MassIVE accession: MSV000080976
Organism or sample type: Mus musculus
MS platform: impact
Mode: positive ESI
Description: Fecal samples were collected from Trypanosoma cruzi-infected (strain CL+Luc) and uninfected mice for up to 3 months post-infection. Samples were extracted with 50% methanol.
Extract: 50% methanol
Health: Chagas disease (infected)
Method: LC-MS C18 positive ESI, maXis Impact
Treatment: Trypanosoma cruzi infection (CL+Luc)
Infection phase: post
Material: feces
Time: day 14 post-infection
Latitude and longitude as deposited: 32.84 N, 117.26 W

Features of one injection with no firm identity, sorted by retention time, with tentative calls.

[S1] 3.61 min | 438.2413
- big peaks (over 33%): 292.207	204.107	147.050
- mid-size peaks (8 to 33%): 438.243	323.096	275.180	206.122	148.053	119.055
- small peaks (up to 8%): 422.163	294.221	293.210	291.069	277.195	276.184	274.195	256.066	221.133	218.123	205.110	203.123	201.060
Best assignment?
Composition C25H32N3O4+; not identified further. A better scan would help confirm this. Much of the strong signal is not assigned to this ion.

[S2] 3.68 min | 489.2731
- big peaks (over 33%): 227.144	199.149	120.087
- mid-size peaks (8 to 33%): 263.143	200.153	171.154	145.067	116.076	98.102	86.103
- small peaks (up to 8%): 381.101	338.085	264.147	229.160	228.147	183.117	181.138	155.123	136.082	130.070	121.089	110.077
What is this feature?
Ion formula probably C25H37N4O6+.
Assigned peaks: 145.067: C10H9O+ | 199.149: C15H19+ | 227.144: C16H19O+

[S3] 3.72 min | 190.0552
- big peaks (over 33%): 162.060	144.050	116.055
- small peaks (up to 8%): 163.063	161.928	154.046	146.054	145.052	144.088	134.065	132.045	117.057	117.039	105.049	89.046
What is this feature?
Likely formula C7H11NO3S ([M+H]+, ion C7H12NO3S+). Likely class: Carboxylic acids and derivatives.
Assigned peaks: 116.055: C5H10NS+ | 144.050: C6H10NOS+ | 162.060: C6H12NO2S+

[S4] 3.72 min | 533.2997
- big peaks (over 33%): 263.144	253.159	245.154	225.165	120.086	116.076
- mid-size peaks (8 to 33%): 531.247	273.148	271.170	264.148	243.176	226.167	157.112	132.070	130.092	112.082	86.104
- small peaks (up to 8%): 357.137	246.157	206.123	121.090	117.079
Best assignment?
Ion formula probably C27H41N4O7+.
Assigned peaks: 225.165: C17H21+ | 243.176: C17H23O+ | 245.154: C16H21O2+ | 253.159: C18H21O+ | 263.144: C19H19O+ | 271.170: C18H23O2+ | 357.137: C20H21O6+

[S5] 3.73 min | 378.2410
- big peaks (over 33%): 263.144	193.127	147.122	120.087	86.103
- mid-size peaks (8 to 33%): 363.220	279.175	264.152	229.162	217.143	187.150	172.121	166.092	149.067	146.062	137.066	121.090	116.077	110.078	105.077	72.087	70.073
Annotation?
Ion formula probably C20H32N3O4+.

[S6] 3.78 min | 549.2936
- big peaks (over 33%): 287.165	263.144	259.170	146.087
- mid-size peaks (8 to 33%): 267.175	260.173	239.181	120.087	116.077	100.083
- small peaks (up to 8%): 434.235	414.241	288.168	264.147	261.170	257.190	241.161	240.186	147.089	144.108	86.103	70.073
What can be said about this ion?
Ion formula probably C27H41N4O8+.
Assigned peaks: 239.181: C18H23+ | 241.161: C17H21O+ | 257.190: C18H25O+ | 259.170: C17H23O2+ | 263.144: C19H19O+ | 287.165: C18H23O3+

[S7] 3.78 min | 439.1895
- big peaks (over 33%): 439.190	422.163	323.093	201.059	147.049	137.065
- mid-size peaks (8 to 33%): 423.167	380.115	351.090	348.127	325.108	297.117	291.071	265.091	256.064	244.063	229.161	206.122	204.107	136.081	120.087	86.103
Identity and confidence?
Mass differences fit NH3 to 422.163, C3H9N to 380.115, C3H9NO2 to 348.127. Ranked ion formulas (unconfirmed): C19H32N2NaO6S+ 0.14; C16H31N4O8S+ 0.09.

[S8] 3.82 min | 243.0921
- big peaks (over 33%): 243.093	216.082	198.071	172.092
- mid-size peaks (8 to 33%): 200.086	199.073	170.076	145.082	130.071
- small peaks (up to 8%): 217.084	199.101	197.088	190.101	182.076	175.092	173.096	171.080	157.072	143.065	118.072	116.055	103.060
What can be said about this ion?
Ion formula probably C17H11N2+. Possibly formed in the source. Much of the strong signal is not assigned to this ion.

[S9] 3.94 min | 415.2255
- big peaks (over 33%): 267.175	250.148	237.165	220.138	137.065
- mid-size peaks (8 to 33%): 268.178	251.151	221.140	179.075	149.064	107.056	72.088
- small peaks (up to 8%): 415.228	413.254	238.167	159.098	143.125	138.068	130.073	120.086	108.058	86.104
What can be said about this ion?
Likely formula C23H30N2O5 ([M+H]+, ion C23H31N2O5+).

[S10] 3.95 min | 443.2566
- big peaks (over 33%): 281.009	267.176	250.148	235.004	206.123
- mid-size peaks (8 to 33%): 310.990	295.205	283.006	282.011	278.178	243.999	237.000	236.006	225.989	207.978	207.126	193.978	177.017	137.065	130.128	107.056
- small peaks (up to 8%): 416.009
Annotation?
Ion formula probably C25H35N2O5+. A better scan would help confirm this. Much of the strong signal is not assigned to this ion.

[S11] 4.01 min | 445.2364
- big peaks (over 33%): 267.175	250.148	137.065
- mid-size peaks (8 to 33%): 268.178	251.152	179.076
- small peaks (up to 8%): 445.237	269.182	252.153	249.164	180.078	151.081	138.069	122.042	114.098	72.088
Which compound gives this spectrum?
Tentatively JBIR-94, COc1cc(CCC(=O)NCCCCNC(=O)CCc2ccc(O)c(OC)c2)ccc1O (C24H32N2O6, [M+H]+). Likely class: Phenols.
Assigned peaks: 267.175: C19H23O+ | 445.237: precursor
Ranked candidates for C24H32N2O6 [M+H]+: 67% JBIR-94, COc1cc(CCC(=O)NCCCCNC(=O)CCc2ccc(O)c(OC)c2)ccc1O | 33% other

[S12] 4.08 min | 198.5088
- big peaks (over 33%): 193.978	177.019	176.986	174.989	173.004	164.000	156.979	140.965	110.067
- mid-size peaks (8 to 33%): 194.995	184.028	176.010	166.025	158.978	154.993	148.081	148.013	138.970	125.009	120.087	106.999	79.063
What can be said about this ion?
Reads as inorganic or metal-containing ion. A better scan would help confirm this.

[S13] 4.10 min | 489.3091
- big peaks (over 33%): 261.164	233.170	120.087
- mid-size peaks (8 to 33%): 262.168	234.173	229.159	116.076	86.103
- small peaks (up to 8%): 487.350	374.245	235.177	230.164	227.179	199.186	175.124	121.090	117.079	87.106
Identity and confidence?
Composition C26H41N4O5+; not identified further. Much of the strong signal is not assigned to this ion.

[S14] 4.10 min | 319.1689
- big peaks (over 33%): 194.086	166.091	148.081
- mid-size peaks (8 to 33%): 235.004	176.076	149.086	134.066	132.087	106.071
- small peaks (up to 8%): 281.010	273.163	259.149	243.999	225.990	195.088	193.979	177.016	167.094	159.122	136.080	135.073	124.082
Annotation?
Ion formula probably C17H23N2O4+. A better scan would help confirm this. Much of the strong signal is not assigned to this ion.

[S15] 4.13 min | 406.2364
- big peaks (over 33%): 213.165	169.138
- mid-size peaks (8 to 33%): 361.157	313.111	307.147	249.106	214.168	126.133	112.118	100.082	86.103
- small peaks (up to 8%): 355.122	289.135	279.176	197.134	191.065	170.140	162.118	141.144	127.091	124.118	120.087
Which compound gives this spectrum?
Ion formula probably C21H32N3O5+. A better scan would help confirm this. Much of the strong signal is not assigned to this ion.

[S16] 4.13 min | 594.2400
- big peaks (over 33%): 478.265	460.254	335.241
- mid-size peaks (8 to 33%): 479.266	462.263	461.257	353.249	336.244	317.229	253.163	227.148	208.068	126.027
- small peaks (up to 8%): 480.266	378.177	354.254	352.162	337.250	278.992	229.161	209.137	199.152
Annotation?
Likely formula C26H43NO10S2 ([M+H]+, ion C26H44NO10S2+). Likely class: Steroids and steroid derivatives.
Assigned peaks: 199.152: C12H23S+ | 209.137: C13H21S+ | 227.148: C13H23OS+ | 229.161: C16H21O+ | 253.163: C15H25OS+ | 353.249: C24H33O2+
Ranked candidates for C26H43NO10S2 [M+H]+: 4% CC(CCC(=O)NCCS(=O)(=O)O)C1CCC2C3C(=O)CC4CC(OS(=O)(=O)O)CCC4(C)C3CC(O)C12C (in silico) | 3% CC(CCC(=O)NCCS(=O)(=O)O)C1CCC2C3C(OS(=O)(=O)O)CC4CC(=O)CCC4(C)C3CC(O)C12C (in silico) | 3% CC(CCC(=O)NCCS(=O)(=O)O)C1CCC2C3C(O)CC4CC(=O)CCC4(C)C3CC(OS(=O)(=O)O)C12C (in silico) | 90% other

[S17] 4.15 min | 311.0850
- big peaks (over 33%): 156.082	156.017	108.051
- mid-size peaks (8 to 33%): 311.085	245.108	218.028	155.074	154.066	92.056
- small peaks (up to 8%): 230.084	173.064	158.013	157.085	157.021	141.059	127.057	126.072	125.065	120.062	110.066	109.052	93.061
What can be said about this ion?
Tentatively Sulfadimethoxine, COc1cc(NS(=O)(=O)c2ccc(N)cc2)nc(OC)n1 (C12H14N4O4S, [M+H]+). Likely class: Benzene and substituted derivatives.
Assigned peaks: 156.082: C11H10N+ | 173.064: C8H13O2S+ | 218.028: C11H8NO2S+ | 311.085: precursor
Ranked candidates for C12H14N4O4S [M+H]+: 63% Sulfadimethoxine, COc1cc(NS(=O)(=O)c2ccc(N)cc2)nc(OC)n1 | 16% Sulfadoxine, COc1ncnc(NS(=O)(=O)c2ccc(N)cc2)c1OC | 14% sulphamoprine, COc1cc(OC)nc(NS(=O)(=O)c2ccc(N)cc2)n1 | 7% other

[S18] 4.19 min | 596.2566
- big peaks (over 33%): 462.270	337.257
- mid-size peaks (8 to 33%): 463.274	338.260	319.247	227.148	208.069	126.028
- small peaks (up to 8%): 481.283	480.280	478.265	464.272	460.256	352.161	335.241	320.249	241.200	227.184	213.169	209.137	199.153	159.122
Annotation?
Tentatively 3-Sulfocholyltaurine, CC(CCC(=O)NCCS(=O)(=O)O)C1CCC2C3C(O)CC4CC(OS(=O)(=O)O)CCC4(C)C3CC(O)C12C or a related isomer (C26H45NO10S2, [M+H]+). Likely class: Steroids and steroid derivatives.
Assigned peaks: 199.153: C12H23S+ | 209.137: C13H21S+ | 213.169: C13H25S+ | 227.148: C13H23OS+ | 227.184: C14H27S+ | 464.272: C22H42NO7S+
Ranked candidates for C26H45NO10S2 [M+H]+: 40% 3-Sulfocholyltaurine, CC(CCC(=O)NCCS(=O)(=O)O)C1CCC2C3C(O)CC4CC(OS(=O)(=O)O)CCC4(C)C3CC(O)C12C | 13% CC(CCC(=O)NCCS(=O)(=O)O)C1CCC2C3C(OS(=O)(=O)O)CC4CC(O)CCC4(C)C3CC(O)C12C | 6% CC(CCC(=O)NCCS(=O)(=O)O)C1CCC2C3C(OS(=O)(=O)O)C(O)C4CC(O)CCC4(C)C3CCC12C | 41% other

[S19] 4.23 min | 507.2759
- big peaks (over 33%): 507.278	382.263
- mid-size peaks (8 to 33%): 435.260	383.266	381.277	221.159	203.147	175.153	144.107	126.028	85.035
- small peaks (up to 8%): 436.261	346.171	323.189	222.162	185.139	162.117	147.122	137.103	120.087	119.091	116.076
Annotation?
Ion formula probably C23H43N2O8S+.
Assigned peaks: 147.122: C8H19S+ | 185.139: C11H21S+ | 203.147: C11H23OS+ | 221.159: C11H25O2S+ | 346.171: C16H28NO5S+ | 507.278: precursor

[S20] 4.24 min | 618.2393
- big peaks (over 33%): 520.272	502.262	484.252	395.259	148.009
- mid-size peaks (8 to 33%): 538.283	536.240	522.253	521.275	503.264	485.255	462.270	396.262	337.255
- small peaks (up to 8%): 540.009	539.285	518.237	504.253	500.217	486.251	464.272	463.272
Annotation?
Tentatively 3-Sulfocholyltaurine, CC(CCC(=O)NCCS(=O)(=O)O)C1CCC2C3C(O)CC4CC(OS(=O)(=O)O)CCC4(C)C3CC(O)C12C or a related isomer (C26H45NO10S2, [M+Na]+). Likely class: Steroids and steroid derivatives.
Assigned peaks: 520.272: C26H43NNaO6S+ | 538.283: C26H45NNaO7S+
Ranked candidates for C26H45NO10S2 [M+Na]+: 13% 3-Sulfocholyltaurine, CC(CCC(=O)NCCS(=O)(=O)O)C1CCC2C3C(O)CC4CC(OS(=O)(=O)O)CCC4(C)C3CC(O)C12C | 9% CC(CCC(=O)NCCS(=O)(=O)O)C1CCC2C3C(OS(=O)(=O)O)CC4CC(O)CCC4(C)C3CC(O)C12C | 7% CC(CCC(=O)NCCS(=O)(=O)O)C1CCC2C3C(OS(=O)(=O)O)C(O)C4CC(O)CCC4(C)C3CCC12C | 71% other

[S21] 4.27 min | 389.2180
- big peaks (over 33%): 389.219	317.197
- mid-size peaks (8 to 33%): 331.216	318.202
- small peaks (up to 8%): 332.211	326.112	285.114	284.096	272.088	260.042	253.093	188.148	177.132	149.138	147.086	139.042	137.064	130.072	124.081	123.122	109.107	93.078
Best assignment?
Ion formula probably C17H34NaO8+. A better scan would help confirm this.
Assigned peaks: 253.093: C9H17O8+ | 331.216: C17H31O6+ | 389.219: precursor
Ranked candidates for C17H34O8 [M+Na]+: 27% CCCCOCCOCCOCCOCCOCCOCCC(=O)O | 73% other

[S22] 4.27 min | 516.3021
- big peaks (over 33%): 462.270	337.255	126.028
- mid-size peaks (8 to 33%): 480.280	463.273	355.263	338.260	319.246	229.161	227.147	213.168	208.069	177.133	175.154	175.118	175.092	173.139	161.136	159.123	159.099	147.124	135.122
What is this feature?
Composition C26H46NO7S+; not identified further. Likely class: Steroids and steroid derivatives.
Assigned peaks: 159.123: C9H19S+ | 161.136: C9H21S+ | 177.133: C9H21OS+ | 213.168: C13H25S+ | 227.147: C13H23OS+ | 355.263: C24H35O2+ | 462.270: C26H40NO4S+ | 480.280: C26H42NO5S+
